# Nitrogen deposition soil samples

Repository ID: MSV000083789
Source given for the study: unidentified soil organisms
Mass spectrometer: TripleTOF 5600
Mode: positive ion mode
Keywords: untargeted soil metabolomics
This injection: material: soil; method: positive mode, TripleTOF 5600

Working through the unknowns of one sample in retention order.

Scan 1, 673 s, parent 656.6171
++++ (> 60 %):
283.2629 [C18H35O2+],339.3243 [C22H43O2+],639.5722
+++ (25–60 %):
247.2375,265.2534 [C18H33O+],621.5926
++ (5–25 %):
227.1986,358.3073,621.5662,638.4890
Identity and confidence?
Tentative composition C40H82NO5+. This ion alone may not settle the call. Estimated probability 0.72.

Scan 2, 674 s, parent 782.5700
++++ (> 60 %):
782.5716 [C42H82NNaO8P+ (precursor)]
+++ (25–60 %):
724.5939
++ (5–25 %):
102.1277 [C6H16N+],276.2642 [C17H35NNa+],576.5443,593.5425,599.5009,681.6486,723.4894 [C39H73NaO8P+ loss of C3H9N],738.5865
Identity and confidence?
Tentative composition C42H82NNaO8P+. The call may need more than this one scan. Estimated probability 0.69.

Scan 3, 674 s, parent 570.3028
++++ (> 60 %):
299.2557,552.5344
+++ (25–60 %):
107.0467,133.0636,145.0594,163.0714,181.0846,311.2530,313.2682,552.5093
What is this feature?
Fragments with one fitting formula: 145.0594 C5H9N2O3+.

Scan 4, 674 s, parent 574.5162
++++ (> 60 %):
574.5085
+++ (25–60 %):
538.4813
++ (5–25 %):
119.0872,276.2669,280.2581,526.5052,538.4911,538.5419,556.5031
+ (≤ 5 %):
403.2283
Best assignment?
Mass differences fit H2O to 556.5031, HCl to 538.5419.

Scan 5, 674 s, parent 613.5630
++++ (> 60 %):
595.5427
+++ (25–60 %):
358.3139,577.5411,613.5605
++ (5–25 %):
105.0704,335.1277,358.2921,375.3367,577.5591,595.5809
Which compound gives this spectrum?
Tentative composition C40H73N2O2+. This ion alone may not settle the call.

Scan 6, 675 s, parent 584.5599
++++ (> 60 %):
566.5461 [C36H72NO3+ loss of H2O]
+++ (25–60 %):
584.5564 [C36H74NO4+ (precursor)]
++ (5–25 %):
266.2830 [C18H36N+],280.2983 [C19H38N+],284.2983,298.3131 [C19H40NO+],548.5305
+ (≤ 5 %):
566.5813
Identity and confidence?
A weak lead: Cer 36:0;O3, C36H73NO4, [M+H]+. Estimated probability 0.54.

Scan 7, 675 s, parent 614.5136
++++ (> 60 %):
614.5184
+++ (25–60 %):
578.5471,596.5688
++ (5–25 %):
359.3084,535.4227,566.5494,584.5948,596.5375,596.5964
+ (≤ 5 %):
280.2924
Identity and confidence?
The ion is C37H69NNaO4+. This ion alone may not settle the call.

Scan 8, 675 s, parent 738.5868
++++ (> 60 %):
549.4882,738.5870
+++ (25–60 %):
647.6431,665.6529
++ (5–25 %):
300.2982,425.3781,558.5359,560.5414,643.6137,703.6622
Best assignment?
The ion is C43H80NO8+. This ion alone may not settle the call.

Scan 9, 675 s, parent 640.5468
++++ (> 60 %):
309.2434 [C19H33O3+]
+++ (25–60 %):
291.2333 [C19H31O2+],605.5077,622.5736
++ (5–25 %):
237.2207 [C16H29O+],306.2390,339.3237 [C22H43O2+],359.3103,542.4790 [C32H64NO5+ loss of C6H10O],622.4440
Annotation?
C38H74NO6+; most likely C38H70O6 as [M+NH4]+. No structure assigned. A better scan would help confirm this. Estimated probability 0.77.

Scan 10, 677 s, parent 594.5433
++++ (> 60 %):
290.2870 [C20H36N+],576.5292
+++ (25–60 %):
558.5239 [C37H68NO2+ loss of 2 H2O]
++ (5–25 %):
273.2558 [C20H33+],286.2748 [C17H36NO2+],308.2944 [C20H38NO+],382.3334 [C23H44NO3+],530.5312 [C36H68NO+ loss of CH2O2 + H2O],546.5541
+ (≤ 5 %):
276.2667 [C19H34N+]
Best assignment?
The ion is C37H72NO4+. Estimated probability 1.00.

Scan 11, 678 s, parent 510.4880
++++ (> 60 %):
268.2638 [C17H34NO+]
+++ (25–60 %):
133.0662 [C9H9O+],163.0730,233.2257 [C17H29+]
++ (5–25 %):
81.0692 [C6H9+],97.1026 [C7H13+],107.0500 [C7H7O+],121.1027 [C9H13+],135.1186 [C10H15+],193.0901
What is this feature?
C32H64NO3+; most likely C32H63NO3 as [M+H]+. No structure assigned. Estimated probability 0.74.

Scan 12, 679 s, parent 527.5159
++++ (> 60 %):
268.2645 [C17H34NO+]
+++ (25–60 %):
251.2393 [C17H31O+],510.4805
++ (5–25 %):
95.0852 [C7H11+],97.1005 [C7H13+],111.1183 [C8H15+],233.2281 [C17H29+],286.2707,298.2752 [C18H36NO2+],299.2762
Annotation?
Tentative composition C32H67N2O3+. Estimated probability 0.82.

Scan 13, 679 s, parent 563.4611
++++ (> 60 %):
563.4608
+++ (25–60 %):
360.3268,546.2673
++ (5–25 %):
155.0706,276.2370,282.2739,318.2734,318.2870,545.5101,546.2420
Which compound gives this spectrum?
The ion is C33H64NaO5+. This ion alone may not settle the call.

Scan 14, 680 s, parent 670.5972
++++ (> 60 %):
652.5919 [C40H78NO5+ loss of H2O]
+++ (25–60 %):
634.5475,652.5543,670.5883
++ (5–25 %):
296.2599 [C18H34NO2+],387.3566,388.3454 [C22H46NO4+],397.2794,591.4777,653.5032
Annotation?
Tentative composition C40H80NO6+. Estimated probability 0.79.

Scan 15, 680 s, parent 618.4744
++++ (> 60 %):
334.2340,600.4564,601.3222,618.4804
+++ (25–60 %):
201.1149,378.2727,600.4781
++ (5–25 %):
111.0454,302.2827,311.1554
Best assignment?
Tentative composition C34H68NO6S+. A better scan would help confirm this.

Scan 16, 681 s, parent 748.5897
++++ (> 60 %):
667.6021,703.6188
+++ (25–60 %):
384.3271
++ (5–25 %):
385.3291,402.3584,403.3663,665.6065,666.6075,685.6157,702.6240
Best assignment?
Tentative composition C41H83NO8P+.

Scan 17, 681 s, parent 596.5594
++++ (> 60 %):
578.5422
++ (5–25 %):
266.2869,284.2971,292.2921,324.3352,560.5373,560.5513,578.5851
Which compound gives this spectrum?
The ion is C37H74NO4+. A better scan would help confirm this.

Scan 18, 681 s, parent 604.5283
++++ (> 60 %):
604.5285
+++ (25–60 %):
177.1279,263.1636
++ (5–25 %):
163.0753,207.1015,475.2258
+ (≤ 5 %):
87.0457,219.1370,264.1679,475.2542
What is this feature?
The ion is C36H71NNaO4+. This ion alone may not settle the call.

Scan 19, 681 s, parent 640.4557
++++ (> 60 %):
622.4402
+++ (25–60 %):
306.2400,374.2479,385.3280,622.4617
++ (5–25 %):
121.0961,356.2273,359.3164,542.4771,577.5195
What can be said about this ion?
Tentative composition C34H67NNaO6S+. This ion alone may not settle the call.

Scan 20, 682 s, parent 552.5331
++++ (> 60 %):
278.2817,534.5202 [C35H68NO2+ loss of H2O]
+++ (25–60 %):
107.0482 [C7H7O+],133.0645 [C9H9O+],163.0741,264.2668 [C18H34N+]
++ (5–25 %):
145.0640,147.0806 [C10H11O+],266.2846 [C18H36N+],325.1383
What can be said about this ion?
The ion is C35H70NO3+. Estimated probability 1.00.

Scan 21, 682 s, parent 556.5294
++++ (> 60 %):
538.5197 [C34H68NO3+ loss of H2O]
+++ (25–60 %):
556.5242
++ (5–25 %):
266.2845 [C18H36N+],272.2591 [C16H34NO2+],284.2953 [C18H38NO+],520.5134 [C34H66NO2+ loss of 2 H2O]
Best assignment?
Probably Cer 34:0;O3, C34H69NO4, as [M+H]+. Estimated probability 0.87.

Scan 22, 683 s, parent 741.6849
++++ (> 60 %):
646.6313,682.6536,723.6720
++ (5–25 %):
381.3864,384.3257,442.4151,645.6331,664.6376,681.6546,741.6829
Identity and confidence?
Ranked ion formulas (unconfirmed): C48H89N2O3+, score 0.20. Mass differences fit H2O to 723.6720.

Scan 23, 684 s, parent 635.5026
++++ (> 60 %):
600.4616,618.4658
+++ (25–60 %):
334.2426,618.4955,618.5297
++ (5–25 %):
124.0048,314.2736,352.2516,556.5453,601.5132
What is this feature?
Ranked ion formulas (unconfirmed): C34H71N2O6S+, score 0.09. Mass differences fit H2S to 601.5132, H2O + NH3 to 600.4616.

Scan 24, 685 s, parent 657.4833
++++ (> 60 %):
639.5817
+++ (25–60 %):
358.3117,384.3254
++ (5–25 %):
105.0714 [C8H9+],355.3013 [C25H39O+],375.3368 [C24H48K+],401.3512 [C26H50K+],657.4827 [C39H70KO5+ (precursor)]
+ (≤ 5 %):
640.5818
Identity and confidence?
The ion is C39H70KO5+. This ion alone may not settle the call. Estimated probability 0.92.

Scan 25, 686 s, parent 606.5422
++++ (> 60 %):
304.3001 [C21H38N+],570.5303 [C38H68NO2+ loss of 2 H2O],588.5279
+++ (25–60 %):
266.2464 [C17H32NO+],540.5179 [C37H66NO+ loss of CH6O3],552.5082,606.5333
++ (5–25 %):
264.1677,334.2398,362.3096 [C23H40NO2+]
Annotation?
The ion is C38H72NO4+. Estimated probability 0.94.

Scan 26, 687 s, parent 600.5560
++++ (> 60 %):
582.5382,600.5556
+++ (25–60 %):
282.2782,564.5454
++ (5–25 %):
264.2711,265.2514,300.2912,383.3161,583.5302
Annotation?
Tentative composition C36H74NO5+. This ion alone may not settle the call.

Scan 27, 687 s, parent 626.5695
++++ (> 60 %):
608.5631 [C38H74NO4+ loss of H2O],626.5733 [C38H76NO5+ (precursor)]
++ (5–25 %):
280.3039,298.3093 [C19H40NO+],325.1814,343.1877,411.3295,590.5110,590.5559 [C38H72NO3+ loss of 2 H2O],609.4808
Annotation?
A weak lead: Cer 38:1;O4, C38H75NO5, [M+H]+. Estimated probability 0.58.

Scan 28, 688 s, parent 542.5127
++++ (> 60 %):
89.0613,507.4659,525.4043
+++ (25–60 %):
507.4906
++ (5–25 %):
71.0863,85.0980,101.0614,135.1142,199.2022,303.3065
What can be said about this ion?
Tentative composition C33H68NO4+. A better scan would help confirm this.

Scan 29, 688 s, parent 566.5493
++++ (> 60 %):
548.5430 [C36H70NO2+ loss of H2O]
++ (5–25 %):
242.2494 [C15H32NO+],256.2661 [C16H34NO+],278.2844 [C19H36N+],306.3185 [C21H40N+],530.5148,548.5078,566.5517 [C36H72NO3+ (precursor)]
+ (≤ 5 %):
324.3149
Annotation?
C36H72NO3+; most likely C36H71NO3 as [M+H]+. No structure assigned. Estimated probability 0.97.

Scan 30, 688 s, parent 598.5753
++++ (> 60 %):
580.5618 [C37H74NO3+ loss of H2O]
+++ (25–60 %):
598.5815 [C37H76NO4+ (precursor)]
++ (5–25 %):
280.2928,280.3067,298.3163,300.2953,562.5684,563.5006,580.5093
What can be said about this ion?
C37H76NO4+; most likely C37H75NO4 as [M+H]+. No structure assigned. Class: Sphingolipids. Estimated probability 0.92.

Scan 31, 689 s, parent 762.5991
++++ (> 60 %):
667.6011,762.5992 [C42H85NO8P+ (precursor)]
+++ (25–60 %):
184.0732 [C5H15NO4P+],666.6014,703.6282
++ (5–25 %):
384.3210,386.3285 [C22H44NO4+],402.3579 [C23H48NO4+],403.3779 [C24H51O4+],685.6227
Which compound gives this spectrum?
A weak lead: PC 34:0, C42H85NO8P, [M]+. Estimated probability 0.61.

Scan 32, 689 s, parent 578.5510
++++ (> 60 %):
290.2841 [C20H36N+]
+++ (25–60 %):
560.5439 [C37H70NO2+ loss of H2O],578.5502 [C37H72NO3+ (precursor)]
++ (5–25 %):
95.0882,133.0978,270.2812 [C17H36NO+],522.5104,542.5475,560.5215,560.5690
Identity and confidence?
C37H72NO3+; most likely C37H71NO3 as [M+H]+. No structure assigned. A better scan would help confirm this. Estimated probability 0.79.

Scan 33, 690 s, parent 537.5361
++++ (> 60 %):
282.2784 [C18H36NO+]
+++ (25–60 %):
281.2964 [C18H37N2+],299.3074 [C18H39N2O+],537.5359 [C34H69N2O2+ (precursor)]
++ (5–25 %):
253.2574,282.0509,283.0468
+ (≤ 5 %):
147.0683,281.0494
Best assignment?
Likely N-[2-(hexadecanoylamino)ethyl]hexadecanamide, CCCCCCCCCCCCCCCC(=O)NCCNC(=O)CCCCCCCCCCCCCCC or a close isomer (C34H68N2O2, [M+H]+). Estimated probability 0.70.
Ranked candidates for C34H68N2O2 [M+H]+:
  N-[2-(hexadecanoylamino)ethyl]hexadecanamide, CCCCCCCCCCCCCCCC(=O)NCCNC(=O)CCCCCCCCCCCCCCC 0.70
  2-hexyl-N-[2-(2-hexyldecanoylamino)ethyl]decanamide, CCCCCCCCC(CCCCCC)C(=O)NCCNC(=O)C(CCCCCC)CCCCCCCC 0.04
  other 0.26

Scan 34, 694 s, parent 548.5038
++++ (> 60 %):
107.0495 [C7H7O+],149.0583,419.3495 [C27H47O3+]
+++ (25–60 %):
163.1116 [C11H15O+],167.0706 [C9H11O3+],475.4131 [C31H55O3+ loss of C4H11N]
++ (5–25 %):
102.1277,219.1752 [C15H23O+],475.4379,489.4289 [C32H57O3+ loss of C3H9N]
What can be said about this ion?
Likely Irganox 1076, CCCCCCCCCCCCCCCCCCOC(=O)CCc1cc(C(C)(C)C)c(O)c(C(C)(C)C)c1 or a close isomer (C35H62O3, [M+NH4]+). Estimated probability 0.72.
Ranked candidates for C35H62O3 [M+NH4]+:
  Irganox 1076, CCCCCCCCCCCCCCCCCCOC(=O)CCc1cc(C(C)(C)C)c(O)c(C(C)(C)C)c1 0.72
  octadecyl 3-(2,3-ditert-butyl-4-hydroxyphenyl)propanoate, CCCCCCCCCCCCCCCCCCOC(=O)CCc1ccc(O)c(C(C)(C)C)c1C(C)(C)C 0.05
  other 0.23
